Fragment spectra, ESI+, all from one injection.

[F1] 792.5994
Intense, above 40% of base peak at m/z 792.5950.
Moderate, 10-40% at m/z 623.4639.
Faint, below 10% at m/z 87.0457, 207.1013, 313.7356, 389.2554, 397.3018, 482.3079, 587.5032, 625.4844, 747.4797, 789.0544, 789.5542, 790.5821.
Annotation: Tentative composition C44H83NNaO9+. This ion alone may not settle the call. RT 580 s.

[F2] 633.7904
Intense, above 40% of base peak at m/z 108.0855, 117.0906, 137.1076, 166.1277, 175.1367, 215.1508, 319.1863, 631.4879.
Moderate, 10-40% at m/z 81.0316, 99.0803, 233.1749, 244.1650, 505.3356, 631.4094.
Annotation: Low-mass fragments fit 137.1076 C8H13N2+. RT 585 s.

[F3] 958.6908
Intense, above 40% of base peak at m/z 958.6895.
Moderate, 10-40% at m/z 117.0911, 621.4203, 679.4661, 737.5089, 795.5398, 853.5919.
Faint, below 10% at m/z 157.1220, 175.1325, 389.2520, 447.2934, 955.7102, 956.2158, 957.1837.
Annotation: Low-mass fragments fit 117.0911 C6H13O2+. RT 585 s.

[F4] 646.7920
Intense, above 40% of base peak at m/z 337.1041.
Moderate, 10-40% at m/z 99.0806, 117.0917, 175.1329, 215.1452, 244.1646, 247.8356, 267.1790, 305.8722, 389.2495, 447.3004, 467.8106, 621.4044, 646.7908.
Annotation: Low-mass fragments fit 117.0917 C6H13O2+, 99.0806 C6H11O+. RT 582 s.

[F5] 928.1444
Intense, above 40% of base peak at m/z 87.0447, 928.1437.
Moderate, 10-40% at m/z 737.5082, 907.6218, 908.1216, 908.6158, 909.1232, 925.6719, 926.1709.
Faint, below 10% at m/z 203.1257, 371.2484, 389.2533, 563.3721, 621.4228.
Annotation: Low-mass fragments fit 87.0447 C4H7O2+. RT 580 s.

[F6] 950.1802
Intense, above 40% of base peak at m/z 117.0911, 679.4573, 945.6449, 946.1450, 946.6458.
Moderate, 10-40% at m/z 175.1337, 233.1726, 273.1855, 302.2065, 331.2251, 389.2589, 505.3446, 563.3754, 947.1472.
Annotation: Low-mass fragments fit 117.0911 C6H13O2+. RT 583 s.

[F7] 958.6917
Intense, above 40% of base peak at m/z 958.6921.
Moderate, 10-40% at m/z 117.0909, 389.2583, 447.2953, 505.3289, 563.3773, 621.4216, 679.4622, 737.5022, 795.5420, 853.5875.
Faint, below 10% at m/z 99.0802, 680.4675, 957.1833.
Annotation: No confident match or formula. RT 584 s.

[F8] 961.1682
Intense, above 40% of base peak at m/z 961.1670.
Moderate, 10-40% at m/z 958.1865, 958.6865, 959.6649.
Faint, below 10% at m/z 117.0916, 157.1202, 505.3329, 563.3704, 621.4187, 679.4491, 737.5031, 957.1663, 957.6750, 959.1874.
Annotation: Low-mass fragments fit 117.0916 C6H13O2+. RT 582 s.

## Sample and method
Organism: Homo sapiens
Instrument: maXis
Preparation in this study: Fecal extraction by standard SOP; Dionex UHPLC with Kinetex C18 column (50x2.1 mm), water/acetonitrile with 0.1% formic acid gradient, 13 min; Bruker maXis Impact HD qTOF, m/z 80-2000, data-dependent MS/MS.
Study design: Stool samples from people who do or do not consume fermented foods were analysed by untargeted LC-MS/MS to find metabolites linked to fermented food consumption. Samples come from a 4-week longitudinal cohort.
This injection: material: feces
Study: Danone fermentation study
Keywords: fecal, fermentation, fermented foods
Repository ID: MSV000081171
